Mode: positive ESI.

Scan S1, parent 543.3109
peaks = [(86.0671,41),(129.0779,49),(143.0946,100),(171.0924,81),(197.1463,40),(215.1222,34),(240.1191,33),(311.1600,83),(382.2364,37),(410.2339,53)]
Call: Formula: undetermined. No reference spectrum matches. RT 2.7 min.

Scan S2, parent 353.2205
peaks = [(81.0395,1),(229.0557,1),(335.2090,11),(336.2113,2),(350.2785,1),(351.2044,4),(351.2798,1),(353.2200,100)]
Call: Best ion formula, uncertain: C20H30N2NaO2+. This scan alone may not settle the call. Estimated probability 0.77. RT 4.1 min.
Fragment ions: m/z 335.2090 C20H28N2NaO+ (H2O lost); m/z 353.2200 precursor

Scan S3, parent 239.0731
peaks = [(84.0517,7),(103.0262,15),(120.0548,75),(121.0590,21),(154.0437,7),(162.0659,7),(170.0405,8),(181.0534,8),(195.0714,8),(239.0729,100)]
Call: Formula: undetermined. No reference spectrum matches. RT 2.8 min.

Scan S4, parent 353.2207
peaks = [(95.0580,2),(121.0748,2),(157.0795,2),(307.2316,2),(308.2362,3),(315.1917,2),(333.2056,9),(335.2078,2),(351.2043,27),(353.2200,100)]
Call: Best ion formula, uncertain: C20H30N2NaO2+. This scan alone may not settle the call. RT 4.0 min.

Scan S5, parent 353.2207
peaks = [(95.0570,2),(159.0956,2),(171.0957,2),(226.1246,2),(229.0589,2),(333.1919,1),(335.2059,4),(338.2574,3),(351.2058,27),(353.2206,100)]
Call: Best ion formula, uncertain: C20H30N2NaO2+. This scan alone may not settle the call. RT 3.9 min.

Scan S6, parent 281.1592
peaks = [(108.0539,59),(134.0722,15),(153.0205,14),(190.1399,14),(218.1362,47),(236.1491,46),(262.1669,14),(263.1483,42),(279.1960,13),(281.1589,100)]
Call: Precursor loses H2O to 263.1483. Formula: undetermined. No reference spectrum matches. RT 3.2 min.

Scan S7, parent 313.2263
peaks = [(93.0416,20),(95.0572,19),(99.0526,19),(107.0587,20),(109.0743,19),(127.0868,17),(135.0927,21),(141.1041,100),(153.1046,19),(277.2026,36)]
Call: Fragments with one fitting formula: 127.0868 C6H11N2O+. Formula: undetermined. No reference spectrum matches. RT 4.1 min.

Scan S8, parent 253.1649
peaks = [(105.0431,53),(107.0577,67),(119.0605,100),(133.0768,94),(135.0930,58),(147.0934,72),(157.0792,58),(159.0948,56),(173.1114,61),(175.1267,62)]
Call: Fragments with one fitting formula: 119.0605 C7H7N2+. Formula: undetermined. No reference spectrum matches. RT 3.6 min.

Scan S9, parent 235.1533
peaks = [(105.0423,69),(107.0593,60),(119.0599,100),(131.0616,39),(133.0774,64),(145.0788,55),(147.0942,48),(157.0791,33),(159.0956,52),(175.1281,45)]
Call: Fragments with one fitting formula: 119.0599 C7H7N2+. Formula: undetermined. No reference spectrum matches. RT 3.6 min.

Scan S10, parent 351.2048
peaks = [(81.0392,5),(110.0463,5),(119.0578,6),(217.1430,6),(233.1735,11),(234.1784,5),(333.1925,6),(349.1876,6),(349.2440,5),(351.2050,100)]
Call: Precursor loses H2O to 333.1925. Formula: undetermined. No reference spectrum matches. RT 3.9 min.

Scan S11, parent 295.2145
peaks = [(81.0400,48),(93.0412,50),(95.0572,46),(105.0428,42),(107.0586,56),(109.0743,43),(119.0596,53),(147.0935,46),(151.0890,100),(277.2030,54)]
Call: Precursor loses H2O to 277.2030. Fragments with one fitting formula: 119.0596 C7H7N2+. Formula: undetermined. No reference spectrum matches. RT 3.8 min.

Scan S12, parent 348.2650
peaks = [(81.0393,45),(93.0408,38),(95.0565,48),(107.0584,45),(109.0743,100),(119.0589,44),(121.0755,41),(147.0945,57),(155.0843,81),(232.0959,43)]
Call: Best ion formula, uncertain: C20H34N3O2+. Another ion of the same compound would help confirm this. Some main peaks are unassigned, so the spectrum may be mixed. RT 3.9 min.

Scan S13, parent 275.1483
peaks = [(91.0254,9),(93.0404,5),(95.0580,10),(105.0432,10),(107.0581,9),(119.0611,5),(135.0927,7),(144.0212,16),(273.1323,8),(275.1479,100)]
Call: Formula: undetermined. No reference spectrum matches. RT 3.6 min.

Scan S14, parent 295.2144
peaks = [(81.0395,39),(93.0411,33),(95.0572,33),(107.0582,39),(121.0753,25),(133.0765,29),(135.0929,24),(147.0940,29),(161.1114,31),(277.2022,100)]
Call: Precursor loses H2O to 277.2022. Fragments with one fitting formula: 133.0765 C8H9N2+, 121.0753 C7H9N2+. Formula: undetermined. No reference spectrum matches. RT 4.1 min.

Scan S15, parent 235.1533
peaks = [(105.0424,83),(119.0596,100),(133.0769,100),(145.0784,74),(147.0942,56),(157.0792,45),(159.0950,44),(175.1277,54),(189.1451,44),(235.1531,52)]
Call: Fragments with one fitting formula: 119.0596 C7H7N2+. Formula: undetermined. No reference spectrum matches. RT 3.3 min.

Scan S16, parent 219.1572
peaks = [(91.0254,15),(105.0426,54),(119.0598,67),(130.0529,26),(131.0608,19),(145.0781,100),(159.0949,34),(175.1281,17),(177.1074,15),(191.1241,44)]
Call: Formula: undetermined. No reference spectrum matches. RT 4.0 min.

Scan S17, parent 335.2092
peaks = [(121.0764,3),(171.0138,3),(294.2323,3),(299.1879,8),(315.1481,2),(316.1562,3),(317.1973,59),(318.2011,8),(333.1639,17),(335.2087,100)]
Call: Precursor loses H2O to 317.1973, 2 H2O to 299.1879. Fragments with one fitting formula: 121.0764 C7H9N2+. Tentative formulas, best first: C17H27N4O3+, score 0.37. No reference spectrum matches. RT 4.2 min.

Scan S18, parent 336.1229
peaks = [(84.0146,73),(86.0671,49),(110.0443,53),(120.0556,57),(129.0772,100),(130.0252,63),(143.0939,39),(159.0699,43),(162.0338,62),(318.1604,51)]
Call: Fragments with one fitting formula: 120.0556 C6H6N3+. Formula: undetermined. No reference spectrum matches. RT 2.6 min.

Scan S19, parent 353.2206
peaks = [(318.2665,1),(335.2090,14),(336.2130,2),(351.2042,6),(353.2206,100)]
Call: Best ion formula, uncertain: C20H30N2NaO2+. This scan alone may not settle the call. Estimated probability 0.77. RT 4.1 min.
Fragment ions: m/z 335.2090 C20H28N2NaO+ (H2O lost); m/z 353.2206 precursor

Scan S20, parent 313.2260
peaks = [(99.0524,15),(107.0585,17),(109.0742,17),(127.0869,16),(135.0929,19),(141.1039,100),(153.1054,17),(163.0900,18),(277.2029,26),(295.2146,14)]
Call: Precursor loses H2O to 295.2146. Fragments with one fitting formula: 127.0869 C6H11N2O+. Formula: undetermined. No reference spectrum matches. RT 4.1 min.

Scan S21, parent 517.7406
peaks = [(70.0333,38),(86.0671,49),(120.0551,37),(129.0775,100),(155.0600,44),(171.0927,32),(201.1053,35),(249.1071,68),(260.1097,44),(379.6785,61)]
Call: Fragments with one fitting formula: 120.0551 C6H6N3+. Formula: undetermined. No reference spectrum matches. RT 2.6 min.

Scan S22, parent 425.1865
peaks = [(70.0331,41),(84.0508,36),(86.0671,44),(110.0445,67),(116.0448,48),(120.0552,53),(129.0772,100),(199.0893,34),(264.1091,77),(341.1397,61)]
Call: Fragments with one fitting formula: 120.0552 C6H6N3+. Formula: undetermined. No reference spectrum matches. RT 2.6 min.

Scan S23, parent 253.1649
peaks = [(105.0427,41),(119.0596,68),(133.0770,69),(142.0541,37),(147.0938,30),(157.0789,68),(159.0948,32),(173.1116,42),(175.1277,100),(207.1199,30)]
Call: Fragments with one fitting formula: 119.0596 C7H7N2+. Formula: undetermined. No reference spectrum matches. RT 3.5 min.

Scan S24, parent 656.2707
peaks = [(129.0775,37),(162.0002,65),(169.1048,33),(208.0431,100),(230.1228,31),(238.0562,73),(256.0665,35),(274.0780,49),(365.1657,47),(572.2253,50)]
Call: Formula: undetermined. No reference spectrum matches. RT 2.8 min.

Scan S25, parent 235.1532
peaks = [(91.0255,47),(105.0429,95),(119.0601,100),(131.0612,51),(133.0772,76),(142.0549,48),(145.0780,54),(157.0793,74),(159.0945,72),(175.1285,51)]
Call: Fragments with one fitting formula: 119.0601 C7H7N2+. Formula: undetermined. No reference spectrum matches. RT 3.8 min.

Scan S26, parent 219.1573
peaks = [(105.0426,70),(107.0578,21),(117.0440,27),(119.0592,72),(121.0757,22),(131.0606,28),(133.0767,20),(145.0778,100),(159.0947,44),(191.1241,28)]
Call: Formula: undetermined. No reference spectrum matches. RT 4.0 min.

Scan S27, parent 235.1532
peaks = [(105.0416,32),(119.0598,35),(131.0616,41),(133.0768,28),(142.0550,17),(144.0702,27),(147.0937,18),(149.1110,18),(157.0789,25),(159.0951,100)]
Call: Fragments with one fitting formula: 119.0598 C7H7N2+. Formula: undetermined. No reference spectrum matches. RT 3.8 min.

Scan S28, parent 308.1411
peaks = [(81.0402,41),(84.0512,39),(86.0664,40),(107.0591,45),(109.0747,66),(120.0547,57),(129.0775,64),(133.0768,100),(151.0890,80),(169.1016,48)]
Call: Fragments with one fitting formula: 169.1016 C13H13+. Formula: undetermined. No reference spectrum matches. RT 2.6 min.

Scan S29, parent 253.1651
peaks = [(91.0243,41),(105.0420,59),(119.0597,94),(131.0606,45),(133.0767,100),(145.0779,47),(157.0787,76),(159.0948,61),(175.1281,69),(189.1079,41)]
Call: Fragments with one fitting formula: 119.0597 C7H7N2+. Formula: undetermined. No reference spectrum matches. RT 3.8 min.

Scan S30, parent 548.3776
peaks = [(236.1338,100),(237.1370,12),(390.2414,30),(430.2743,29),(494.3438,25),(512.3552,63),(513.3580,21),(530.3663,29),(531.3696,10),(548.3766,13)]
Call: Precursor loses H2O to 530.3663, 2 H2O to 512.3552, 3 H2O to 494.3438. Formula: undetermined. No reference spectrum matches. RT 3.5 min.

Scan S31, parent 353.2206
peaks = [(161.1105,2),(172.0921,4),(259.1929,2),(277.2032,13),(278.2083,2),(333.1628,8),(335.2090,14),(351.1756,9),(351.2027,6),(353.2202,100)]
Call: Best ion formula, uncertain: C20H30N2NaO2+. This scan alone may not settle the call. RT 4.1 min.

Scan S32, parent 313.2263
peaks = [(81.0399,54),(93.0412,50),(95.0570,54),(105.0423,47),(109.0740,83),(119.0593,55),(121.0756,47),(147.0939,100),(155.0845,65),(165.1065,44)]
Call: Fragments with one fitting formula: 121.0756 C7H9N2+. Formula: undetermined. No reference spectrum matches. RT 3.9 min.

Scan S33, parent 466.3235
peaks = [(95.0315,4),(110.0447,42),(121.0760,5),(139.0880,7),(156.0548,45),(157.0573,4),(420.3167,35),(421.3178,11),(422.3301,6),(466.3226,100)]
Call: Precursor loses CH2O2 to 420.3167. Fragments with one fitting formula: 156.0548 C9H6N3+, 121.0760 C7H9N2+. Formula: undetermined. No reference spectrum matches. RT 3.9 min.

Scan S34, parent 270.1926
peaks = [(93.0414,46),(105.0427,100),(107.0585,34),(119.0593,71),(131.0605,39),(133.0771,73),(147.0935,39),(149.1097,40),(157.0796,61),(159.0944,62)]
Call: Formula: undetermined. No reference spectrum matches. RT 3.8 min.

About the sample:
Species named by the depositors: Several mushrooms species
Acquired on: impact HD
Study design: Wild mushroom fruiting bodies collected at a regional mushroom festival were profiled by untargeted LC-MS/MS to catalogue their metabolites. Samples are many different species with no treatment groups; blanks and QC runs are included.
Extract: methanol
Setting: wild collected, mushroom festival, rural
Material: mushroom fruiting body tissue
Title: Mount Pisgah Mushrooms 2019 Samples
